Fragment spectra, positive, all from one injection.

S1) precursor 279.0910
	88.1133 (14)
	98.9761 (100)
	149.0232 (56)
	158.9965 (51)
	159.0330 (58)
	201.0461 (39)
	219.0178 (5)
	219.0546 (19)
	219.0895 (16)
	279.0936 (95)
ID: Reads as metal adduct ion. Retention time: 4.3 min.

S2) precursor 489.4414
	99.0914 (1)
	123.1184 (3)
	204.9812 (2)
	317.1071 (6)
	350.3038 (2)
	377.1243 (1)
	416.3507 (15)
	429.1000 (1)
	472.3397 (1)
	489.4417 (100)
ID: Ion formula probably C31H57N2O2+. Retention time: 4.3 min.
Fragment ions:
- m/z 99.0914 C5H11N2+
- m/z 350.3038 C22H40NO2+ loss of C9H17N
- m/z 416.3507 C27H46NO2+ loss of C4H11N
- m/z 489.4417 C31H57N2O2+ precursor

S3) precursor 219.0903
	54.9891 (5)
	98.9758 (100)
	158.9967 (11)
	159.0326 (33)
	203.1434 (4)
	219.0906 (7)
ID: Reads as metal adduct ion. Retention time: 4.3 min.

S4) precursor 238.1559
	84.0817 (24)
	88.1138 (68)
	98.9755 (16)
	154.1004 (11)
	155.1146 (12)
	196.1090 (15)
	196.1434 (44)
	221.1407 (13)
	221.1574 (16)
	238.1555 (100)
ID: Precursor loses C3H6 to 196.1090. Low-mass fragments fit 84.0817 C5H10N+. Often a marker: 84.0817 (lysine or pipecolate immonium); isomers are possible. Retention time: 4.4 min.

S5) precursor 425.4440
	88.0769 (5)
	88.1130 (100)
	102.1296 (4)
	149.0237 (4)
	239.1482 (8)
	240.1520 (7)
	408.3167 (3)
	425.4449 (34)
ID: Low-mass fragments fit 88.1130 C5H14N+, 88.0769 C4H10NO+. Retention time: 4.4 min.

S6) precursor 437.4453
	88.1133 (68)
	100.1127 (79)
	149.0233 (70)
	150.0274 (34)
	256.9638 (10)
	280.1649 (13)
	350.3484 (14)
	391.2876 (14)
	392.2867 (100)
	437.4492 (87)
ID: Ion formula probably C28H57N2O+. A better scan would help confirm this. Retention time: 4.4 min.

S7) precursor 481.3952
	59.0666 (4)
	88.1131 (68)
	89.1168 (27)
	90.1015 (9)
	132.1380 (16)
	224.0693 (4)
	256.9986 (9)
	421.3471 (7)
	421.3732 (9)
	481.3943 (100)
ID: Precursor loses C2H4O2 to 421.3732. Low-mass fragments fit 132.1380 C7H18NO+, 90.1015 C3H12N3+, 88.1131 C5H14N+. Retention time: 4.4 min.

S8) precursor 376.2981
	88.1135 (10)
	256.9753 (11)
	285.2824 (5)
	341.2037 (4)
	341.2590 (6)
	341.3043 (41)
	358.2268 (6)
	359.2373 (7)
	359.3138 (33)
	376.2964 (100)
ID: Ion formula probably C22H43KNO+. Another ion of the same compound would help confirm this. Retention time: 4.5 min.

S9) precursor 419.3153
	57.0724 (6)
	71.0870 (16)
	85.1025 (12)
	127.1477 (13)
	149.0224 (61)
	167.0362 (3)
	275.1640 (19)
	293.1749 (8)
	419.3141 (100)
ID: Likely Diisononyl phthalate, CC(C)CCCCCCOC(=O)c1ccccc1C(=O)OCCCCCCC(C)C or a close isomer (C26H42O4, [M+H]+). Likely class: Benzene and substituted derivatives. Retention time: 4.7 min.
Fragment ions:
- m/z 127.1477 C9H19+
- m/z 149.0224 C8H5O3+
- m/z 275.1640 C17H23O3+ loss of C9H20O
- m/z 293.1749 C17H25O4+ loss of C9H18
- m/z 419.3141 C26H43O4+ precursor
Possible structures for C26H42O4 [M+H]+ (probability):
- Diisononyl phthalate, CC(C)CCCCCCOC(=O)c1ccccc1C(=O)OCCCCCCC(C)C (76%)
- Bis(3,5,5-trimethylhexyl) phthalate, CC(CCOC(=O)c1ccccc1C(=O)OCCC(C)CC(C)(C)C)CC(C)(C)C (8%)
- other (16%)

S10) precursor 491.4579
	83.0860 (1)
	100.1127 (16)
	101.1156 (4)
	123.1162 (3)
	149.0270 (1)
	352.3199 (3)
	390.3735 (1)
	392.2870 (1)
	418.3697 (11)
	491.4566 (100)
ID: [M+H]+ of C31H58N2O2; a weak lead is CCCCCCCCCCCCCCCCCCC1CC(=O)N(C2CC(C)(C)NC(C)(C)C2)C1=O or something close to it. Retention time: 4.8 min.
Fragment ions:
- m/z 83.0860 C6H11+
- m/z 100.1127 C6H14N+
- m/z 123.1162 C9H15+
- m/z 352.3199 C22H42NO2+ loss of C9H17N
- m/z 390.3735 C26H48NO+ loss of C5H11NO
- m/z 418.3697 C27H48NO2+ loss of C4H11N
- m/z 491.4566 C31H59N2O2+ precursor
Possible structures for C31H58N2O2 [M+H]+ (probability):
- CCCCCCCCCCCCCCCCCCC1CC(=O)N(C2CC(C)(C)NC(C)(C)C2)C1=O (70%)
- other (30%)

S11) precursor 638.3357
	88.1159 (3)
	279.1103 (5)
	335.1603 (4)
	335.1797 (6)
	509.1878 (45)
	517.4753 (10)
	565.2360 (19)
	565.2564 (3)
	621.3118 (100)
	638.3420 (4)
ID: Ion formula probably C33H54NO7P2+. Retention time: 4.8 min.
Fragment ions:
- m/z 335.1797 C26H23+
- m/z 509.1878 C25H35O7P2+ loss of C8H19N
- m/z 621.3118 C33H51O7P2+ loss of NH3
- m/z 638.3420 C33H54NO7P2+ precursor
Possible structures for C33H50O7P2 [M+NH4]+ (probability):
- CC(C)(C)c1ccc(OP2OCC3(CO2)COP(=O)(Oc2ccc(C(C)(C)C)cc2C(C)(C)C)OC3)c(C(C)(C)C)c1 (39%)
- other (61%)

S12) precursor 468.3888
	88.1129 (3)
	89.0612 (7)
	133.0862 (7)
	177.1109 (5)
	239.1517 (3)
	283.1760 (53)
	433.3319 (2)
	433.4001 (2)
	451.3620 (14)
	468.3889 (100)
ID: [M+NH4]+ of C24H50O7; a weak lead is Hexaethylene glycol monododecyl ether, CCCCCCCCCCCCOCCOCCOCCOCCOCCOCCO or something close to it. Likely class: Organooxygen compounds. Retention time: 4.8 min.
Fragment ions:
- m/z 283.1760 C12H27O7+ loss of C12H27N
- m/z 451.3620 C24H51O7+ loss of NH3
- m/z 468.3889 C24H54NO7+ precursor
Possible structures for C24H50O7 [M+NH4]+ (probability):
- Hexaethylene glycol monododecyl ether, CCCCCCCCCCCCOCCOCCOCCOCCOCCOCCO (27%)
- CCCCCCCCCCC(C)OCCOCCOCCOCCOCCOCCO (in silico) (4%)
- CCCCCCCC(CCCC)OCCOCCOCCOCCOCCOCCO (3%)
- other (66%)

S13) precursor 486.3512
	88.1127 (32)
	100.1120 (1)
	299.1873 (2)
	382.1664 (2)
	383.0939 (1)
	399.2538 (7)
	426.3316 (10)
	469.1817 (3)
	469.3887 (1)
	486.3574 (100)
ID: Ion formula probably C28H49NNaO4+. Another ion of the same compound would help confirm this. Retention time: 4.8 min.
Fragment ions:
- m/z 88.1127 C5H14N+
- m/z 100.1120 C6H14N+
- m/z 426.3316 C26H45NNaO2+ loss of C2H4O2
- m/z 486.3574 C28H49NNaO4+ precursor

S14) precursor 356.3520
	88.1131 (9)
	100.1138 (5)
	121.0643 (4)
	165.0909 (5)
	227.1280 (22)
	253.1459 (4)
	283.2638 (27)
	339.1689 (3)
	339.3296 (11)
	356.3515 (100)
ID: Ion formula C22H46NO2+; adduct and structure open. A better scan would help confirm this. Retention time: 5.0 min.

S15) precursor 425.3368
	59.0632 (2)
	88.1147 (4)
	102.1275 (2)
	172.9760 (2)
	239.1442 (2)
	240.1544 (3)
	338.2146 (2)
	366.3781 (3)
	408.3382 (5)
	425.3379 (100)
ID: Low-mass fragments fit 102.1275 C6H16N+. Retention time: 5.1 min.

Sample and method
Sample: run type: pooled QC
Project: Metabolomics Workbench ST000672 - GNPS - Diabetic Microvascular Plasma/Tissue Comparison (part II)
